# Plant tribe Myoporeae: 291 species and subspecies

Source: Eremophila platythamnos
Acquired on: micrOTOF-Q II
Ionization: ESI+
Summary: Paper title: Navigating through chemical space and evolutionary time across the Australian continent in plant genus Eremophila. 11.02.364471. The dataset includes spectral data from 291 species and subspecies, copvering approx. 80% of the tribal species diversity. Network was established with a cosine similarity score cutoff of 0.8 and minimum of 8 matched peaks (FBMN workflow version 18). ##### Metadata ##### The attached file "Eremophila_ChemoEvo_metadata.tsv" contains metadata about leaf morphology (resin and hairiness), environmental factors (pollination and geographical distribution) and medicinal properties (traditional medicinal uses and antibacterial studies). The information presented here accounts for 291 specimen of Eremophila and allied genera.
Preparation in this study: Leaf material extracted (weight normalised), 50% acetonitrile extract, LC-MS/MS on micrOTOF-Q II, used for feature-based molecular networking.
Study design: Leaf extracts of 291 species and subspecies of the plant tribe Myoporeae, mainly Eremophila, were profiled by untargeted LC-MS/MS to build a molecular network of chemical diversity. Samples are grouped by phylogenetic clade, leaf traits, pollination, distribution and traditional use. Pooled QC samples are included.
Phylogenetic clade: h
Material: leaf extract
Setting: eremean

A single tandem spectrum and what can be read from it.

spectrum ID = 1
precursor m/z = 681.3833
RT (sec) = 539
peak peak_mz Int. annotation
1 109.100 15.4 C8H13+
2 145.105 20.0
3 167.034 29.3 C8H7O4+
4 177.056 39.8 C10H9O3+
5 203.116 12.1
6 229.122 25.8 C15H17O2+
7 231.145 12.1
8 257.116 15.1 C16H17O3+
9 263.117 10.8
10 267.177 11.1
11 275.128 46.8 C16H19O4+
12 285.185 94.0 C19H25O2+
13 286.190 31.4
14 291.084 17.0 C15H15O6+
15 295.164 15.6
16 313.181 100.0 C20H25O3+
17 314.182 41.5
18 315.194 10.9 C20H27O3+
19 331.190 36.8 C20H27O4+
20 332.192 12.3
21 333.206 31.8 C20H29O4+
22 351.213 12.2
Call: Ion formula probably C36H57O12+.
